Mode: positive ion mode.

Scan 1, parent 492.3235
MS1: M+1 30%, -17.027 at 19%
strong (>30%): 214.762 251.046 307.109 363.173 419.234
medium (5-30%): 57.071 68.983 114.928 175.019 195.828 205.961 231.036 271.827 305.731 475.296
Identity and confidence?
Ion formula C28H47NO4P+; adduct and structure open. This scan alone may not settle the call. Retention 338 s. Energy setting: 35.

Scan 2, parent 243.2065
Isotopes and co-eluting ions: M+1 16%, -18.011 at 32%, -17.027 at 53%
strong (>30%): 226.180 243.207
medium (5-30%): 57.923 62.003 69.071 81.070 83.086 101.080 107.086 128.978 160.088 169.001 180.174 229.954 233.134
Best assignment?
Losses from the precursor: NH3 to 226.180. Assigned ions: 226.180 C13H24NO2+, 180.174 C12H22N+, 83.086 C6H11+. Ion formula probably C13H27N2O2+. Retention 339 s. Energy setting: 35.

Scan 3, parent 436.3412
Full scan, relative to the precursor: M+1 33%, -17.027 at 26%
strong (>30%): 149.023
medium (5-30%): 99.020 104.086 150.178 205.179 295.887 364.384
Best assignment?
Ion formula probably C26H46NO4+. This scan alone may not settle the call. Retention 339 s. Energy setting: 35.

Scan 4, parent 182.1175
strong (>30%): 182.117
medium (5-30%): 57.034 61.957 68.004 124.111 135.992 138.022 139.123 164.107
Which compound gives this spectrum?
Losses from the precursor: H2O to 164.107. Fragment formulas: 164.107 C10H14NO+, 124.111 C8H14N+, 57.034 C3H5O+. C10H16NO2+; most likely C10H15NO2 as [M+H]+. No structure assigned. The spectrum may be mixed. Retention 339 s. Energy setting: 35.

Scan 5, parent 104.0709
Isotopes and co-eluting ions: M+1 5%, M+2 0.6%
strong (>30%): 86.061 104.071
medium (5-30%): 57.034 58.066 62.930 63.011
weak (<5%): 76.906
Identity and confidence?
Losses from the precursor: H2O to 86.061, CH2O2 to 58.066. Main product ions: 86.061 C4H8NO+, 58.066 C3H8N+, 57.034 C3H5O+. [M+H]+ of C4H9NO2, probably 3-aminoisobutanoic acid, CC(CN)C(=O)O. Retention 342 s. Energy setting: 35.
Candidates for C4H9NO2 [M+H]+, with the chance of each: 3-aminoisobutanoic acid, CC(CN)C(=O)O, p=0.79 | something else, p=0.21

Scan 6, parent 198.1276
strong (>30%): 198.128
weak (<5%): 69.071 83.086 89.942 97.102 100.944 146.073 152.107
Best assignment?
Fragments: 83.086 C6H11+, 69.071 C5H9+. Ion formula probably C14H16N+. The spectrum may be mixed. Retention 345 s. Energy setting: 35.

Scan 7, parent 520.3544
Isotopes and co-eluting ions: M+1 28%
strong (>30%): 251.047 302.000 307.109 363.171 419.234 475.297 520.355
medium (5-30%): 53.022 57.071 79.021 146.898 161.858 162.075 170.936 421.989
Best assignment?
Losses from the precursor: C2H7N to 475.297. Assigned ions: 475.297 C28H44O4P+, 251.047 C12H12O4P+. C30H51NO4P+; most likely C30H47O4P as [M+NH4]+. No structure assigned. Retention 346 s. Energy setting: 35.

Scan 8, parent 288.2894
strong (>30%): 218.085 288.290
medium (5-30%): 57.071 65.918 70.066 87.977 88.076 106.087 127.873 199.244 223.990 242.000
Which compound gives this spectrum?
Peaks explained: 106.087 C4H12NO2+, 88.076 C4H10NO+, 70.066 C4H8N+, 57.071 C4H9+. Ion formula probably C17H38NO2+. Retention 346 s. Energy setting: 35.

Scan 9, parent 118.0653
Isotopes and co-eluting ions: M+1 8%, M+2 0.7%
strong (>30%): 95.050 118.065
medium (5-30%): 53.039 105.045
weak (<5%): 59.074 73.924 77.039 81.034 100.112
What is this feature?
Ion formula probably C8H8N+. Retention 349 s. Energy setting: 35.

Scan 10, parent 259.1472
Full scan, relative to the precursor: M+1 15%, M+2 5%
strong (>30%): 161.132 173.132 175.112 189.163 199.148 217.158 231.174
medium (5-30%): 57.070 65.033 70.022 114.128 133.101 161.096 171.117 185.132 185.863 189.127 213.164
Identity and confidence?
Low-mass fragments fit 114.128 C7H16N+, 57.070 C4H9+. Retention 350 s. Energy setting: 35.

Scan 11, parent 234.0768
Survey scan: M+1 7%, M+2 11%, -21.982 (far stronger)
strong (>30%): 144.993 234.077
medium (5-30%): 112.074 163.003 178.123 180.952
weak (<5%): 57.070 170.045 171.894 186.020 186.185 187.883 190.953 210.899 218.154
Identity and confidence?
Tentatively C[N+](C)(CCO)CCCS(=O)(=O)[O-] (C7H17NO4S, [M+Na]+). Retention 352 s. Energy setting: 35.
Candidates for C7H17NO4S [M+Na]+, with the chance of each: C[N+](C)(CCO)CCCS(=O)(=O)[O-], p=0.54 | something else, p=0.46

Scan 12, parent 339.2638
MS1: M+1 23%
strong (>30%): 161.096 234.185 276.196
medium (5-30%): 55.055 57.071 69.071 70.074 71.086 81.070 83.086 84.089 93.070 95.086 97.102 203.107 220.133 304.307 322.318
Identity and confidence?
Low-mass fragments fit 161.096 C11H13O+, 97.102 C7H13+, 83.086 C6H11+. Retention 353 s. Energy setting: 35.

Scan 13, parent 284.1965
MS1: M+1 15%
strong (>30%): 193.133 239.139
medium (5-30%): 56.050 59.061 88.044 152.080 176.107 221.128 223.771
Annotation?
Losses from the precursor: C2H7N to 239.139, C3H9NO2 to 193.133. Ion formula probably C14H26N3O3+. This scan alone may not settle the call. Retention 353 s. Energy setting: 35.

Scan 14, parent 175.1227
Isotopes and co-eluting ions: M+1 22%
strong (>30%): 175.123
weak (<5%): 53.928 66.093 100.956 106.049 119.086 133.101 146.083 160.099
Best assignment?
Ion formula C11H15N2+; adduct and structure open. This scan alone may not settle the call. Retention 357 s. Energy setting: 35.

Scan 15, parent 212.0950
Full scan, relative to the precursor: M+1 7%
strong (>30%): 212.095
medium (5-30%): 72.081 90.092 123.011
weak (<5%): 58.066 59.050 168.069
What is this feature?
Fragments: 168.069 C5H14NO3S+, 123.011 C3H7O3S+, 90.092 C4H12NO+, 72.081 C4H10N+. Ion formula C7H18NO4S+; adduct and structure open. Retention 361 s. Energy setting: 35.
Candidates for C7H17NO4S [M+H]+, with the chance of each: C[N+](C)(CCO)CCCS(=O)(=O)[O-], p=0.30 | something else, p=0.70

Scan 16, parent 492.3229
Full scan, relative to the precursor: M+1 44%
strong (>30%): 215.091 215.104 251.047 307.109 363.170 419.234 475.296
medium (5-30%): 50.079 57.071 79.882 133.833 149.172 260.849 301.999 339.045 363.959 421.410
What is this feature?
Ion formula C28H47NO4P+; adduct and structure open. This scan alone may not settle the call. Retention 364 s. Energy setting: 35.

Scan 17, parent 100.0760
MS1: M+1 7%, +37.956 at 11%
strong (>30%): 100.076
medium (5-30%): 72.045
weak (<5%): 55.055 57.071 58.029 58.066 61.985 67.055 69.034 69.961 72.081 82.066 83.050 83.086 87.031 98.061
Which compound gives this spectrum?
Losses from the precursor: NH3 to 83.050, H2O to 82.066, C2H4 to 72.045, C3H6 to 58.029. Peaks explained: 83.050 C5H7O+, 82.066 C5H8N+, 72.045 C3H6NO+, 58.029 C2H4NO+. C5H10NO+; most likely C5H9NO as [M+H]+. No structure assigned. Retention 365 s. Energy setting: 35.
Candidates for C5H9NO [M+H]+, with the chance of each: Butyl isocyanate, CCCCN=C=O, p=0.16 | 4-ethylazetidin-2-one, CCC1CC(=O)N1, p=0.07 | something else, p=0.77

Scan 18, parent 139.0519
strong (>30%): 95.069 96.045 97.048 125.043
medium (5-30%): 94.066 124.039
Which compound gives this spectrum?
Low-mass fragments fit 124.039 C6H6NO2+, 96.045 C5H6NO+. The spectrum may be mixed. Retention 366 s. Energy setting: 35.

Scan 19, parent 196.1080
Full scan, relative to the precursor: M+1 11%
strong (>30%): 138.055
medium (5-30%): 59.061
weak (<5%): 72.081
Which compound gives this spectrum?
Peaks explained: 138.055 C7H8NO2+, 59.061 C2H7N2+. Ion formula probably C9H14N3O2+. Retention 366 s. Energy setting: 35.

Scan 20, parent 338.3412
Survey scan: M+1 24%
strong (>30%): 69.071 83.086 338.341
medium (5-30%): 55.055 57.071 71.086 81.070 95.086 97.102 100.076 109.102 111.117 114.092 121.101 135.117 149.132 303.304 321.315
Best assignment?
Losses from the precursor: NH3 to 321.315, H2O + NH3 to 303.304. Fragment formulas: 97.102 C7H13+, 83.086 C6H11+, 69.071 C5H9+, 57.071 C4H9+. C22H44NO+; most likely C22H43NO as [M+H]+. No structure assigned. Retention 367 s. Energy setting: 35.

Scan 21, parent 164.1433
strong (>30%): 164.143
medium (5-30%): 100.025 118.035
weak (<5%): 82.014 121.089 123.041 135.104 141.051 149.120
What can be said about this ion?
Ion formula probably C11H18N+. The spectrum may be mixed. Retention 368 s. Energy setting: 35.

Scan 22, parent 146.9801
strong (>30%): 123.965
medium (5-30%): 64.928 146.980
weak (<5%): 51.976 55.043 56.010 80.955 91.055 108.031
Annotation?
Likely inorganic or metal-containing ion. Retention 373 s. Energy setting: 35.

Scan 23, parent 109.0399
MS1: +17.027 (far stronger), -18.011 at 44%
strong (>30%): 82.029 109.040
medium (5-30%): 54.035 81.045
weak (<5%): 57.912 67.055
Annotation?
Losses from the precursor: HCN to 82.029, CO to 81.045. Ion formula probably C5H5N2O+. Another ion of the same compound would help confirm this. Retention 375 s. Energy setting: 35.

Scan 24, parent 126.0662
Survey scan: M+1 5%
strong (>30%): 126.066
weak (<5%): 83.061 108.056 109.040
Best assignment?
Losses from the precursor: NH3 to 109.040, H2O to 108.056, HNCO to 83.061. Peaks explained: 109.040 C5H5N2O+, 108.056 C5H6N3+, 83.061 C4H7N2+. Tentatively 5-methylcytosine, Cc1cnc(=O)[nH]c1N (C5H7N3O, [M+H]+). Retention 378 s. Energy setting: 35.
Candidates for C5H7N3O [M+H]+, with the chance of each: 5-methylcytosine, Cc1cnc(=O)[nH]c1N, p=0.52 | 1-Methylcytosine, Cn1ccc(N)nc1=O, p=0.04 | something else, p=0.44

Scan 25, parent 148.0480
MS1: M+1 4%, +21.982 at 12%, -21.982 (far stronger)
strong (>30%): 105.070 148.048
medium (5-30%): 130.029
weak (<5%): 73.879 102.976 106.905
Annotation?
Ion formula C5H7N3NaO+; adduct and structure open. Another ion of the same compound would help confirm this. Retention 385 s. Energy setting: 35.

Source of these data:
Mass spectrometer: Q Exactive
Method: HILIC positive mode DDA
Run type: standard
Material: standard mix of compounds in water
Sample metadata: sample source: Standards; chromatography: HILIC; SeQuant ZIC- pHILIC (150 x 2.1mm,5um)
Title: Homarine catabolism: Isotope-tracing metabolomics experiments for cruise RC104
